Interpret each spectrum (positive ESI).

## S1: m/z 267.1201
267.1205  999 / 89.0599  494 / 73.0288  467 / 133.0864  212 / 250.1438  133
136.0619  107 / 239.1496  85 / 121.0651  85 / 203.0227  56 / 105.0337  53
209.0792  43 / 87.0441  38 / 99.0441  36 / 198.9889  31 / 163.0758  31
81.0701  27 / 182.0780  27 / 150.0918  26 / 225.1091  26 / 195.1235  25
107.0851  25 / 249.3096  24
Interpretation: Likely formula C12H20O5 ([M+Na]+, ion C12H20NaO5+). A better scan would help confirm this. (p = 0.77). RT 52 s.
Peak formulas, by exact mass: 267.1205: precursor; 225.1091: C10H18NaO4+ loss of C2H2O; 209.0792: C9H14NaO4+ loss of C3H6O; 195.1235: C8H19O5+ loss of C4HNa; 163.0758: C10H11O2+; 133.0864: C6H13O3+; 121.0651: C8H9O+; 107.0851: C8H11+; 105.0337: C7H5O+; 99.0441: C5H7O2+; 89.0599: C4H9O2+; 87.0441: C4H7O2+; 81.0701: C6H9+; 73.0288: C3H5O2+

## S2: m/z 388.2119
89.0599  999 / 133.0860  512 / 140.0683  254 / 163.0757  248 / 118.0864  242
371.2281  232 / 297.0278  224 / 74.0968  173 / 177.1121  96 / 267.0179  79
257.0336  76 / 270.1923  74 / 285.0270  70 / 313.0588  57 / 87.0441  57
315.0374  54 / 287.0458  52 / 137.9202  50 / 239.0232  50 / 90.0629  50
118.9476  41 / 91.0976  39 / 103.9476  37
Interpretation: Likely formula C22H29NO5 ([M+H]+, ion C22H30NO5+). A better scan would help confirm this. (p = 0.71). RT 59 s.
Chance of each structure for C22H29NO5 [M+H]+: CCOC(=O)c1cc(C(C)(C)C)oc1CNC(=O)c1c(C)oc2c1CCCC2: 32%; something else: 68%
Peak formulas, by exact mass: 163.0757: C10H11O2+; 118.0864: C5H12NO2+; 87.0441: C4H7O2+; 74.0968: C4H12N+

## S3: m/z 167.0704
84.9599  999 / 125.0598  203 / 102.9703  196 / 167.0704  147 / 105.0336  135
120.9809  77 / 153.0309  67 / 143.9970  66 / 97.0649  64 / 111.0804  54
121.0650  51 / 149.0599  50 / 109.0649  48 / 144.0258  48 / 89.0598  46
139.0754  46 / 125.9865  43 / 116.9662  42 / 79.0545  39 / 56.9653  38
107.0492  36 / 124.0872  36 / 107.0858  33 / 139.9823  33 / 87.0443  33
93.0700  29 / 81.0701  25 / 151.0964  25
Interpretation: Composition C9H11O3+; not identified further. Much of the strong signal is not assigned to this ion. RT 60 s.

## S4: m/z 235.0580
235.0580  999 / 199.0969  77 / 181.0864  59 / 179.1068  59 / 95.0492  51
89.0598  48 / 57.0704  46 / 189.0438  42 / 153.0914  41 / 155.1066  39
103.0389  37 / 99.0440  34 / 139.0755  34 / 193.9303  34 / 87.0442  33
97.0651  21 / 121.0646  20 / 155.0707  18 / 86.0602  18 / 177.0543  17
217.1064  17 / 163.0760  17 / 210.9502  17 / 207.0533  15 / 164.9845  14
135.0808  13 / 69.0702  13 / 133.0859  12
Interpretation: Small ions: 103.0389 C4H7O3+, 89.0598 C4H9O2+, 87.0442 C4H7O2+, 86.0602 C4H8NO+, 69.0702 C5H9+, 57.0704 C4H9+. Often a marker: 89.0598 (polyethylene glycol unit); isomers are possible. RT 57 s.

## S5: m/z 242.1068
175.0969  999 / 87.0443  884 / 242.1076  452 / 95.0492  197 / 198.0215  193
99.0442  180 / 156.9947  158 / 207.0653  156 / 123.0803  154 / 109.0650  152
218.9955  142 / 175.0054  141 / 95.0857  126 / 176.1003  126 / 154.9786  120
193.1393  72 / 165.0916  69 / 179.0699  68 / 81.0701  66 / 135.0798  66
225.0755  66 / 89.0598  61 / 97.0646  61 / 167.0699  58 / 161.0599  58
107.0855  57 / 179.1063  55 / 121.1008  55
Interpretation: Candidate ion formulas, none certain: C8H20NO5S+ (score 0.28, explains 51%). Small ions: 121.1008 C9H13+, 107.0855 C8H11+, 95.0857 C7H11+, 89.0598 C4H9O2+, 81.0701 C6H9+. RT 52 s.

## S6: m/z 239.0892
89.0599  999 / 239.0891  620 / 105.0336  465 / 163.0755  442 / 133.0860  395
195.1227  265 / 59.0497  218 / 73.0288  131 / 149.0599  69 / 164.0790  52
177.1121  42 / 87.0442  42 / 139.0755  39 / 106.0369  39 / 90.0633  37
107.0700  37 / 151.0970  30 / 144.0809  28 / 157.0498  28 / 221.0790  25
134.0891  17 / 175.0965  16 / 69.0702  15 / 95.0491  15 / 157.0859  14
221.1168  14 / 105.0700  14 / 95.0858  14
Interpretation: Tentative composition C10H16NaO5+. A better scan would help confirm this. (p = 0.79). RT 55 s.
Peak formulas, by exact mass: 239.0891: precursor; 163.0755: C10H11O2+ loss of H5NaO3; 149.0599: C9H9O2+ loss of CH7NaO3; 133.0860: C6H13O3+; 105.0336: C7H5O+; 89.0599: C4H9O2+; 87.0442: C4H7O2+; 73.0288: C3H5O2+; 59.0497: C3H7O+

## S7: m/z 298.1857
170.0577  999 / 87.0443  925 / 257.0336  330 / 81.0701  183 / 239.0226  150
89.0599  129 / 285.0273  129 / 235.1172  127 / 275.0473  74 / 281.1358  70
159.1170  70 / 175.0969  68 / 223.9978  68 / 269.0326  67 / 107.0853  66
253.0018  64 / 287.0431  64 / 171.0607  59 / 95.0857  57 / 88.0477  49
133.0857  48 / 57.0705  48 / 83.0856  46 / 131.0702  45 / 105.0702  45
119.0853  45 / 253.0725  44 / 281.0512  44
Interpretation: Likely formula C12H24O7 ([M+NH4]+, ion C12H28NO7+). RT 61 s.

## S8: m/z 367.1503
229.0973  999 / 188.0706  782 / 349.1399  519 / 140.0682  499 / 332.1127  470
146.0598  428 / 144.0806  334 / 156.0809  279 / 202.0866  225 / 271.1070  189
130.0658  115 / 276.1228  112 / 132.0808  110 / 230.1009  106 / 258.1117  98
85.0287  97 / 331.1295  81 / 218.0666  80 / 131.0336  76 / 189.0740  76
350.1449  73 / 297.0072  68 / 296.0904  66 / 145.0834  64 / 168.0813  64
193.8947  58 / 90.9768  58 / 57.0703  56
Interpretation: Likely 1-beta-D-Glucopyranosyl-L-tryptophan, NC(Cc1cn(C2OC(CO)C(O)C(O)C2O)c2ccccc12)C(=O)O or a close isomer (C17H22N2O7, [M+H]+). (p = 0.84). RT 58 s.
Chance of each structure for C17H22N2O7 [M+H]+: Tryptophan 2-C-mannoside, NC(Cc1c(C2OC(CO)C(O)C(O)C2O)[nH]c2ccccc12)C(=O)O: 30%; 1-beta-D-Glucopyranosyl-L-tryptophan, NC(Cc1cn(C2OC(CO)C(O)C(O)C2O)c2ccccc12)C(=O)O: 22%; O=C(O)C1Cc2c([nH]c3ccccc23)C(C(O)C(O)C(O)C(O)CO)N1: 3%; something else: 45%
Peak formulas, by exact mass: 349.1399: C17H21N2O6+ loss of H2O; 332.1127: C17H18NO6+ loss of H2O + NH3; 331.1295: C17H19N2O5+ loss of 2 H2O; 296.0904: C17H14NO4+ loss of H9NO3; 276.1228: C15H18NO4+ loss of C2H5NO3; 271.1070: C15H15N2O3+ loss of C2H8O4; 258.1117: C15H16NO3+; 229.0973: C13H13N2O2+; 218.0666: C8H12NO6+; 202.0866: C12H12NO2+; 188.0706: C11H10NO2+; 168.0813: C12H10N+; 156.0809: C11H10N+; 146.0598: C9H8NO+; 144.0806: C10H10N+; 132.0808: C9H10N+; 131.0336: C5H7O4+; 130.0658: C9H8N+; 85.0287: C4H5O2+; 57.0703: C4H9+

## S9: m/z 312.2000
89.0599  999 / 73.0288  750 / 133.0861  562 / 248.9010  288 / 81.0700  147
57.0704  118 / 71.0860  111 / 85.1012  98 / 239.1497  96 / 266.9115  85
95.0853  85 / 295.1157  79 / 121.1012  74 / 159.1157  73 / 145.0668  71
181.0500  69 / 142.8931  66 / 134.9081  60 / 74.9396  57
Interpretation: Likely formula C13H26O7 ([M+NH4]+, ion C13H30NO7+). A better scan would help confirm this. (p = 0.78). RT 54 s.
Chance of each structure for C13H26O7 [M+NH4]+: O=CCCOCCOCCOCCOCCOCCO (in silico): 12%; OCCOCCOCCOCCOCCOCC1CO1: 4%; something else: 84%
Peak formulas, by exact mass: 239.1497: C10H23O6+ loss of C3H7NO; 133.0861: C6H13O3+; 121.1012: C9H13+; 95.0853: C7H11+; 89.0599: C4H9O2+; 85.1012: C6H13+; 81.0700: C6H9+; 73.0288: C3H5O2+; 71.0860: C5H11+; 57.0704: C4H9+

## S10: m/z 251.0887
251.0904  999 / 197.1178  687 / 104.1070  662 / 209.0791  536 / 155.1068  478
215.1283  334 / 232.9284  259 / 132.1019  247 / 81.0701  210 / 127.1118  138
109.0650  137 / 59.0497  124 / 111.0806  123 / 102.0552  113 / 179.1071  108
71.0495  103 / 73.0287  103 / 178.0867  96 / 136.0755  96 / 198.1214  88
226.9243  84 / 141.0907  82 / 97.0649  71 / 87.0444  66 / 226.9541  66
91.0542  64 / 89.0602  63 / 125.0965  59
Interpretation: Tentative composition C11H16NaO5+. Another ion of the same compound would help confirm this. RT 59 s.

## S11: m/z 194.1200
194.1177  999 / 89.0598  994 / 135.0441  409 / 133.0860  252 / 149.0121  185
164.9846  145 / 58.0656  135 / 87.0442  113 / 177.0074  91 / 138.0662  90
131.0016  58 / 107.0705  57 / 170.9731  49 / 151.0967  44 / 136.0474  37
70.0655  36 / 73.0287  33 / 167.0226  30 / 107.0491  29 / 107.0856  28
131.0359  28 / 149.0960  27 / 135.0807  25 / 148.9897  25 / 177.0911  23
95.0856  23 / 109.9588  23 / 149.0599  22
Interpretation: Likely formula C11H15NO2 ([M+H]+, ion C11H16NO2+). (p = 0.86). RT 55 s.
Peak formulas, by exact mass: 194.1177: precursor; 135.0441: C8H7O2+ loss of C3H9N; 87.0442: C4H7O2+; 58.0656: C3H8N+

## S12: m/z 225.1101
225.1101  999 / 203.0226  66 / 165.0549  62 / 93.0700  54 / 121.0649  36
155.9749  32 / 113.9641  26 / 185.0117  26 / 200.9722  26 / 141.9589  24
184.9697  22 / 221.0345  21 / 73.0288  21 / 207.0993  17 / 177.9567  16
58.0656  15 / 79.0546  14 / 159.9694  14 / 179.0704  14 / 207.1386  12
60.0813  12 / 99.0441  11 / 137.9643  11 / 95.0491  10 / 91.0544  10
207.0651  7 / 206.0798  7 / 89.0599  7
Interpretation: Likely formula C10H18O4 ([M+Na]+, ion C10H18NaO4+). RT 55 s.

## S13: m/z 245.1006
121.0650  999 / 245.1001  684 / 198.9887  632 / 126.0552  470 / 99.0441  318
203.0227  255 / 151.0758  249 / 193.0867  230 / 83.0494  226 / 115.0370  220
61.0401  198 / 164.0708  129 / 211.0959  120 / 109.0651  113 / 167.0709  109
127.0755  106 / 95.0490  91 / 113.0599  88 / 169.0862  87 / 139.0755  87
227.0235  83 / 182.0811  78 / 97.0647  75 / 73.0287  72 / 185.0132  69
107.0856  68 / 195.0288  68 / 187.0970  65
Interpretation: Likely formula C9H18O6 ([M+Na]+, ion C9H18NaO6+). A better scan would help confirm this. (p = 0.70). RT 56 s.
Peak formulas, by exact mass: 245.1001: precursor; 187.0970: C9H15O4+ loss of H3NaO2; 169.0862: C9H13O3+ loss of H5NaO3; 167.0709: C9H11O3+ loss of H7NaO3; 151.0758: C9H11O2+ loss of H7NaO4; 139.0755: C8H11O2+; 127.0755: C7H11O2+; 121.0650: C8H9O+; 115.0370: C3H8NaO3+; 113.0599: C6H9O2+; 109.0651: C7H9O+; 107.0856: C8H11+; 99.0441: C5H7O2+; 97.0647: C6H9O+; 95.0490: C6H7O+; 83.0494: C5H7O+; 73.0287: C3H5O2+

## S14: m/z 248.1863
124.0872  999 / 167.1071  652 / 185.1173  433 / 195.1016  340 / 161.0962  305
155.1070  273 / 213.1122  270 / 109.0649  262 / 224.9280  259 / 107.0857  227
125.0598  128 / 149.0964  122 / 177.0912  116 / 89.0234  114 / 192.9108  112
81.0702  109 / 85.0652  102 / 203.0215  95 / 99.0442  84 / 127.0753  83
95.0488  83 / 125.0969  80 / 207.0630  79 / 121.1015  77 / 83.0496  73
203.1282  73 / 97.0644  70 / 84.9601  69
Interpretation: Tentative composition C12H26NO4+. (p = 0.59). RT 58 s.
Peak formulas, by exact mass: 203.1282: C10H19O4+ loss of C2H7N; 185.1173: C10H17O3+ loss of C2H9NO; 167.1071: C10H15O2+ loss of C2H11NO2; 155.1070: C9H15O2+ loss of C3H11NO2; 149.0964: C10H13O+ loss of C2H13NO3; 127.0753: C7H11O2+; 125.0969: C8H13O+; 125.0598: C7H9O2+; 121.1015: C9H13+; 109.0649: C7H9O+; 107.0857: C8H11+; 99.0442: C5H7O2+; 97.0644: C6H9O+; 95.0488: C6H7O+; 89.0234: C3H5O3+; 85.0652: C5H9O+; 83.0496: C5H7O+; 81.0702: C6H9+

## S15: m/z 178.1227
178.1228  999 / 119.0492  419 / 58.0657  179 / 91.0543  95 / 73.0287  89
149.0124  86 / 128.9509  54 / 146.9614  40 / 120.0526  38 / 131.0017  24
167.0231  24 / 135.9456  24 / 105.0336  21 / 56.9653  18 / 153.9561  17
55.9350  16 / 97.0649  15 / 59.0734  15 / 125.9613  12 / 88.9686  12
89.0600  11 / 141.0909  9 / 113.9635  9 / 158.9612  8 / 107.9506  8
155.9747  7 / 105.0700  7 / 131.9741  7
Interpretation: Likely formula C11H16NO ([M]+, ion C11H16NO+). (p = 0.83). RT 58 s.
Chance of each structure for C11H16NO [M]+: trimethyl(phenacyl)azanium, C[N+](C)(C)CC(=O)c1ccccc1: 52%; something else: 48%
Peak formulas, by exact mass: 178.1228: precursor; 119.0492: C8H7O+ loss of C3H9N; 105.0336: C7H5O+ loss of C4H11N; 91.0543: C7H7+ loss of C4H9NO; 58.0657: C3H8N+

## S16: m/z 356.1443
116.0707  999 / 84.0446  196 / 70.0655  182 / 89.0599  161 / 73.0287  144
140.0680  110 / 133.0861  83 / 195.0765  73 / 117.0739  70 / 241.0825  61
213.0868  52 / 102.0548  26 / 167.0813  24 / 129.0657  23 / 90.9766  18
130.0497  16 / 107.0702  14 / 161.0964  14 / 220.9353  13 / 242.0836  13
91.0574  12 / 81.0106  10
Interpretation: Tentative composition C15H22N3O7+. (p = 0.50). RT 51 s.
Chance of each structure for C15H21N3O7 [M+H]+: O=C(O)CCC(NC(=O)C1CCC(=O)N1)C(=O)N1CCCC1C(=O)O (in silico): 14%; something else: 86%
Peak formulas, by exact mass: 241.0825: C10H13N2O5+; 213.0868: C9H13N2O4+; 195.0765: C9H11N2O3+; 133.0861: C6H13O3+; 116.0707: C5H10NO2+; 89.0599: C4H9O2+; 84.0446: C4H6NO+; 73.0287: C3H5O2+; 70.0655: C4H8N+

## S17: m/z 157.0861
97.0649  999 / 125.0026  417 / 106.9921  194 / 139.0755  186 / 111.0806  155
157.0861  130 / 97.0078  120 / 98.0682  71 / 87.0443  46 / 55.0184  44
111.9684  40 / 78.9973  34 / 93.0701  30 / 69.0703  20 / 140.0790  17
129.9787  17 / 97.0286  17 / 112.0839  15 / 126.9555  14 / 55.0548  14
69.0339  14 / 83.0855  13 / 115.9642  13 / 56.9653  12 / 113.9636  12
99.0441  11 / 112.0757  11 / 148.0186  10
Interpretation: Likely formula C8H12O3 ([M+H]+, ion C8H13O3+). (p = 0.86). RT 56 s.
Chance of each structure for C8H12O3 [M+H]+: 6-(2-oxopropyl)oxan-2-one, CC(=O)CC1CCCC(=O)O1: 14%; 5-butanoyloxolan-2-one, CCCC(=O)C1CCC(=O)O1: 8%; 3-(3-oxobutyl)oxolan-2-one, CC(=O)CCC1CCOC1=O: 4%; something else: 74%
Peak formulas, by exact mass: 157.0861: precursor; 139.0755: C8H11O2+ loss of H2O; 111.0806: C7H11O+ loss of CH2O2; 97.0649: C6H9O+ loss of C2H4O2; 87.0443: C4H7O2+ loss of C4H6O; 55.0184: C3H3O+

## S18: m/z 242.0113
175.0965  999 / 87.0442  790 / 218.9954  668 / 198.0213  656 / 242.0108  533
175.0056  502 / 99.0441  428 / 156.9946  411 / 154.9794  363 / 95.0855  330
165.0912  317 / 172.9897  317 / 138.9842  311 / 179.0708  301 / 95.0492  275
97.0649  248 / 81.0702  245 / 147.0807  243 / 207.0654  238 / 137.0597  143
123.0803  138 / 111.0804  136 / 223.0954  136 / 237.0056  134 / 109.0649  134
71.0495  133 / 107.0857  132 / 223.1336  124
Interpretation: Likely iron adduct ion: FeC8H12NO4+. (p = 0.80). RT 54 s.

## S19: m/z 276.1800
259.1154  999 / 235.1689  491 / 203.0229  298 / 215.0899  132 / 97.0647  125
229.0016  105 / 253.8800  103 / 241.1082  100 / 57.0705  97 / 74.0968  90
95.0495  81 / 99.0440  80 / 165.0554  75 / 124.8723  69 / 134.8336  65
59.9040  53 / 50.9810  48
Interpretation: Tentative composition C13H26NO5+. A better scan would help confirm this. Much of the strong signal is not assigned to this ion. RT 51 s.

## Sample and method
Species: Homo sapiens
Acquired on: Q Exactive
Study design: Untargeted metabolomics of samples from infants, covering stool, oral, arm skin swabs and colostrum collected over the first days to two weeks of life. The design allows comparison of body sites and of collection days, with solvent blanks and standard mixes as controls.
Run details: time: day 14; method: C18 reverse phase, positive ESI, Q Exactive; material: feces; extract: ethanol-water (9:1)
